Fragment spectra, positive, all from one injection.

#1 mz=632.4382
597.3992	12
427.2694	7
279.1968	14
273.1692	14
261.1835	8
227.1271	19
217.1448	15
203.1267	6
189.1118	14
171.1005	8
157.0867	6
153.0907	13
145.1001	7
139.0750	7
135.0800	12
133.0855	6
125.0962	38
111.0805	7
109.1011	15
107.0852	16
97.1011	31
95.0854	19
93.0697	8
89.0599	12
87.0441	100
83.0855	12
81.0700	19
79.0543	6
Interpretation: Ion formula probably C33H62NO10+. A better scan would help confirm this. Estimated probability 0.69. It comes off at 416 s.
Candidates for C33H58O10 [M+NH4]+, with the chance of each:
0.39 CCCCCCCCCc1ccc(OCCOCCOCCOCCOCCOCCOCCOCCOC(C)=O)cc1
0.03 CCCCCCCCCc1ccc(OCCOCCOCCOCCOCCOCCOCCOCCOCC=O)cc1
0.58 other

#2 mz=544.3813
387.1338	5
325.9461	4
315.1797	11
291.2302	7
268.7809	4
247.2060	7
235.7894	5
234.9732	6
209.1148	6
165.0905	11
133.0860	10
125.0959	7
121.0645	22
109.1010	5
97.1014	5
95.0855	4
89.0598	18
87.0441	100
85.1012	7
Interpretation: [M+NH4]+ of C29H50O8; best candidate, uncertain: CCCCCCCCCc1ccc(OCCOCCOCCOCCOCCOCCOC(C)=O)cc1. Class: Phenol ethers. Estimated probability 0.51. It comes off at 416 s.
Candidates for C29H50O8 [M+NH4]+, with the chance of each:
0.51 CCCCCCCCCc1ccc(OCCOCCOCCOCCOCCOCCOC(C)=O)cc1
0.06 CCCCCCCCCc1ccc(OCCOCCOCCOCCOCCOCCCC(=O)O)cc1
0.04 CCCCCCCCCc1ccc(OCCOCCOCCOCCOCCOCCOCC=O)cc1
0.03 CCCCCCCCCc1ccc(OCCOCCOCCOCCOCCOCCC(=O)OC)cc1
0.36 other

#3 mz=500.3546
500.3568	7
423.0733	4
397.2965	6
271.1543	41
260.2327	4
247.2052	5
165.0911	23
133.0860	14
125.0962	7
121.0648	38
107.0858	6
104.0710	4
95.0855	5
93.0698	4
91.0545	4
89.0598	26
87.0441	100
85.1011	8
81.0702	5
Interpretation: Small ions: 165.0911 C10H13O2+, 133.0860 C6H13O3+, 121.0648 C8H9O+, 89.0598 C4H9O2+, 87.0441 C4H7O2+. Often a marker: 89.0598 (polyethylene glycol unit); isomers are possible. Formula: undetermined. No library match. It comes off at 418 s.

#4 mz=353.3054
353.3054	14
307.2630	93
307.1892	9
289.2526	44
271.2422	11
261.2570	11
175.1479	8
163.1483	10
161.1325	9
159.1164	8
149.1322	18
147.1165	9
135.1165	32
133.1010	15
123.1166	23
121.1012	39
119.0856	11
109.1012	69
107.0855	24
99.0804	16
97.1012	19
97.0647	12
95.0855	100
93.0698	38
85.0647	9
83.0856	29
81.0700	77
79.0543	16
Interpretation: Losses from the precursor: C2H6O to 307.2630. Tentatively the lipid FA 20:2;O ethyl ester (C22H40O3, [M+H]+). Estimated probability 0.75. It comes off at 419 s.

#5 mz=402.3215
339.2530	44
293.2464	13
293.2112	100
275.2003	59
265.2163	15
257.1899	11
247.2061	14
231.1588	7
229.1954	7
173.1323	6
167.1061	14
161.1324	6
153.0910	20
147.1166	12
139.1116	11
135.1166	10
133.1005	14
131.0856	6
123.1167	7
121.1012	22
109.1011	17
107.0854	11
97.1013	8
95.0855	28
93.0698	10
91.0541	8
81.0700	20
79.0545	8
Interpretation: Main product ions: 339.2530 C20H35O4+, 167.1061 C10H15O2+, 153.0910 C9H13O2+, 109.1011 C8H13+, 95.0855 C7H11+, 81.0700 C6H9+. Likely formula C22H40O5 ([M+NH4]+, ion C22H44NO5+). Estimated probability 0.81. It comes off at 420 s.

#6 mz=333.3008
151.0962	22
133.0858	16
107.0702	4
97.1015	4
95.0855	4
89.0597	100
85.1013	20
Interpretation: Tentatively 2-[2-(2-tridecoxyethoxy)ethoxy]ethanol, CCCCCCCCCCCCCOCCOCCOCCO or a related isomer (C19H40O4, [M+H]+). Class: Organooxygen compounds. Estimated probability 0.61. It comes off at 420 s.
Candidates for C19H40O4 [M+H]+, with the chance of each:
0.61 2-[2-(2-tridecoxyethoxy)ethoxy]ethanol, CCCCCCCCCCCCCOCCOCCOCCO
0.04 2-[2-[2-(11-methyldodecoxy)ethoxy]ethoxy]ethanol, CC(C)CCCCCCCCCCOCCOCCOCCO
0.35 other

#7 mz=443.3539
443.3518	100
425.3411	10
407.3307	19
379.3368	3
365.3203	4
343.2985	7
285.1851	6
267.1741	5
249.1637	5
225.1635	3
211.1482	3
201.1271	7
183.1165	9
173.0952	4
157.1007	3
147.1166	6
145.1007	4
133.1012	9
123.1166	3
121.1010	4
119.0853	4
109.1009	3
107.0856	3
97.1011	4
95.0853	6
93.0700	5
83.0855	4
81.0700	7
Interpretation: Losses from the precursor: CH2O2 + H2O to 379.3368. Small ions: 147.1166 C11H15+, 133.1012 C10H13+, 95.0853 C7H11+, 93.0700 C7H9+, 81.0700 C6H9+. Formula: undetermined. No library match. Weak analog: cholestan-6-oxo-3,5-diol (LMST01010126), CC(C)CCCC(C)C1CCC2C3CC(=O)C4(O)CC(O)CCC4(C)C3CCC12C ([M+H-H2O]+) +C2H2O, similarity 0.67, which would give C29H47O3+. It comes off at 423 s.

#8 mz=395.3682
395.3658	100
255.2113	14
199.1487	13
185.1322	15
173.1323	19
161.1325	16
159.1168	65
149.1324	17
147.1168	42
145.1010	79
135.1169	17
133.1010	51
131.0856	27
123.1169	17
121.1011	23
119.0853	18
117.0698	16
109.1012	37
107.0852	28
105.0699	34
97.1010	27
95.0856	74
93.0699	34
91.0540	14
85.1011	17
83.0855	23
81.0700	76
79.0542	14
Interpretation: Likely formula C29H50O2 ([M+H-2H2O]+, ion C29H47+). Class: Steroids and steroid derivatives. Estimated probability 0.85. It comes off at 423 s.

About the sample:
Organism listed for the study: Homo sapiens
Instrument: Q Exactive
Run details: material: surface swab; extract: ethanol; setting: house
Title: Homechem LCMS data
